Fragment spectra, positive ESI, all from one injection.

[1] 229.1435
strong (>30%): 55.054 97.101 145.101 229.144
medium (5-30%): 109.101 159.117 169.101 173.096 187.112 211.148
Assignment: Likely formula C12H20O4 ([M+H]+, ion C12H21O4+). Observed at 602 s.
Assigned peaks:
  55.054 = C4H7+
  97.101 = C7H13+
  109.101 = C8H13+
  145.101 = C11H13+ (CH8O4 lost)
  229.144 = C12H21O4+ (precursor)

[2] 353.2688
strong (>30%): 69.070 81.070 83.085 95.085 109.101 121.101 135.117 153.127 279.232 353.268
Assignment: Tentatively the lipid MG 18:2;O (C21H38O5, [M+H-H2O]+). Observed at 605 s.
Assigned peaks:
  69.070 = C5H9+
  81.070 = C6H9+
  83.085 = C6H11+
  95.085 = C7H11+
  109.101 = C8H13+
  121.101 = C9H13+
  135.117 = C10H15+
  153.127 = C10H17O+
  279.232 = C18H31O2+ (C3H6O2 lost)
  353.268 = C21H37O4+ (precursor)

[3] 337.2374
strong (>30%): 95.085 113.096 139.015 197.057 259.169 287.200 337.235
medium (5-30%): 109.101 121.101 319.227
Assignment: The ion is C20H33O4+. Observed at 606 s.
Assigned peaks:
  95.085 = C7H11+
  109.101 = C8H13+
  113.096 = C7H13O+
  121.101 = C9H13+
  259.169 = C17H23O2+ (C3H10O2 lost)
  287.200 = C19H27O2+ (CH6O2 lost)
  319.227 = C20H31O3+ (H2O lost)
  337.235 = C20H33O4+ (precursor)

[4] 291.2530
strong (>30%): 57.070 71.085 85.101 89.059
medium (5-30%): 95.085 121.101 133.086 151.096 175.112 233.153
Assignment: [M+H]+ of C16H34O4; a weak lead is 2-[2-(2-decoxyethoxy)ethoxy]ethanol, CCCCCCCCCCOCCOCCOCCO or something close to it. Likely class: Organooxygen compounds. Observed at 606 s.
Ranked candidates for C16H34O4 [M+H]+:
  2-[2-(2-decoxyethoxy)ethoxy]ethanol, CCCCCCCCCCOCCOCCOCCO: 0.65
  2-[2-(2-decan-2-yloxyethoxy)ethoxy]ethanol, CCCCCCCCC(C)OCCOCCOCCO: 0.07
  something else: 0.28
Assigned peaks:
  57.070 = C4H9+
  71.085 = C5H11+
  85.101 = C6H13+
  95.085 = C7H11+
  121.101 = C9H13+
  151.096 = C6H15O4+

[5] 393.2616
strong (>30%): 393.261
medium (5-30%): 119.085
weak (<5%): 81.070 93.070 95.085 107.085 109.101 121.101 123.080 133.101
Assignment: Tentative composition C23H37O5+. Observed at 606 s.
Assigned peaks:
  81.070 = C6H9+
  93.070 = C7H9+
  95.085 = C7H11+
  107.085 = C8H11+
  109.101 = C8H13+
  119.085 = C9H11+
  121.101 = C9H13+
  123.080 = C8H11O+
  133.101 = C10H13+
  393.261 = C23H37O5+ (precursor)

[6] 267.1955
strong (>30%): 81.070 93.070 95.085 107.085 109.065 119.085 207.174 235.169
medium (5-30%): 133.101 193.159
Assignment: Tentatively the lipid FA 15:3;O methyl ester (C16H26O3, [M+H]+). Observed at 609 s.
Assigned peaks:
  81.070 = C6H9+
  93.070 = C7H9+
  95.085 = C7H11+
  107.085 = C8H11+
  109.065 = C7H9O+
  119.085 = C9H11+
  133.101 = C10H13+
  193.159 = C13H21O+ (C3H6O2 lost)
  207.174 = C14H23O+ (C2H4O2 lost)
  235.169 = C15H23O2+ (CH4O lost)

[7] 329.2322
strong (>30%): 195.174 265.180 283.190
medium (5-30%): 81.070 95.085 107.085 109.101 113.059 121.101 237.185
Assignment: Likely formula C18H32O5 ([M+H]+, ion C18H33O5+). Observed at 609 s.
Assigned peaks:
  81.070 = C6H9+
  95.085 = C7H11+
  107.085 = C8H11+
  109.101 = C8H13+
  113.059 = C6H9O2+
  121.101 = C9H13+
  195.174 = C13H23O+
  237.185 = C15H25O2+ (C3H8O3 lost)
  265.180 = C16H25O3+ (C2H8O2 lost)
  283.190 = C16H27O4+ (C2H6O lost)

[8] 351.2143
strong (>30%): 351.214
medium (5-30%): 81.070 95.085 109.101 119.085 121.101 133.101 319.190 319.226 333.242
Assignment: Likely formula C18H32O5 ([M+Na]+, ion C18H32NaO5+). This ion alone may not settle the call. Observed at 610 s.
Assigned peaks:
  81.070 = C6H9+
  95.085 = C7H11+
  109.101 = C8H13+
  119.085 = C9H11+
  121.101 = C9H13+
  133.101 = C10H13+
  351.214 = C18H32NaO5+ (precursor)

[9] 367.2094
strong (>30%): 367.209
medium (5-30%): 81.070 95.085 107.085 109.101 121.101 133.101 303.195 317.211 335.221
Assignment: Likely formula C18H32O6 ([M+Na]+, ion C18H32NaO6+). Likely class: Fatty Acyls. This ion alone may not settle the call. Observed at 612 s.
Assigned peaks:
  81.070 = C6H9+
  95.085 = C7H11+
  107.085 = C8H11+
  109.101 = C8H13+
  121.101 = C9H13+
  133.101 = C10H13+
  367.209 = C18H32NaO6+ (precursor)

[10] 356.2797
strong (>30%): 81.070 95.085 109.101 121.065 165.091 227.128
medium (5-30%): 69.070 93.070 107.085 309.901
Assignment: Tentative composition C20H38NO4+. Observed at 613 s.
Assigned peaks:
  69.070 = C5H9+
  81.070 = C6H9+
  93.070 = C7H9+
  95.085 = C7H11+
  107.085 = C8H11+
  109.101 = C8H13+
  121.065 = C8H9O+
  165.091 = C10H13O2+
  227.128 = C12H19O4+

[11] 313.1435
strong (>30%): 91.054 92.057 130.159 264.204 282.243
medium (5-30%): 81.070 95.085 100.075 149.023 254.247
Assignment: Likely formula C19H20O4 ([M+H]+, ion C19H21O4+). Much of the strong signal is not assigned to this ion. Observed at 617 s.

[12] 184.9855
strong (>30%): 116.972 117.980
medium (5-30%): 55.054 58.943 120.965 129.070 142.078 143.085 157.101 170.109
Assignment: Likely inorganic or metal-containing ion. Observed at 617 s.

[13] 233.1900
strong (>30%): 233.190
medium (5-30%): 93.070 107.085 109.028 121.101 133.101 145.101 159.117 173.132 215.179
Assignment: The ion is C16H25O+. Observed at 618 s.
Assigned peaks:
  93.070 = C7H9+
  107.085 = C8H11+
  121.101 = C9H13+
  133.101 = C10H13+
  145.101 = C11H13+ (C5H12O lost)
  159.117 = C12H15+ (C4H10O lost)
  173.132 = C13H17+ (C3H8O lost)
  215.179 = C16H23+ (H2O lost)
  233.190 = C16H25O+ (precursor)

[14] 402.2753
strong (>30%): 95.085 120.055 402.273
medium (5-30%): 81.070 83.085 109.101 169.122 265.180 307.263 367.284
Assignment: Likely formula C23H35N3O3 ([M+H]+, ion C23H36N3O3+). Observed at 625 s.
Assigned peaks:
  81.070 = C6H9+
  83.085 = C6H11+
  95.085 = C7H11+
  109.101 = C8H13+
  120.055 = C6H6N3+
  169.122 = C10H17O2+
  265.180 = C16H25O3+
  307.263 = C20H35O2+ (C3HN3O lost)
  402.273 = C23H36N3O3+ (precursor)

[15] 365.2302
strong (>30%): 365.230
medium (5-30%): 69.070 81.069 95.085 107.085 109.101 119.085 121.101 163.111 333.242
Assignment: Likely formula C19H34O5 ([M+Na]+, ion C19H34NaO5+). This ion alone may not settle the call. Observed at 628 s.
Assigned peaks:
  69.070 = C5H9+
  81.069 = C6H9+
  95.085 = C7H11+
  107.085 = C8H11+
  109.101 = C8H13+
  119.085 = C9H11+
  121.101 = C9H13+
  163.111 = C11H15O+
  365.230 = C19H34NaO5+ (precursor)

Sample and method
Mass spectrometer: Orbitrap Fusion Lumos
Sample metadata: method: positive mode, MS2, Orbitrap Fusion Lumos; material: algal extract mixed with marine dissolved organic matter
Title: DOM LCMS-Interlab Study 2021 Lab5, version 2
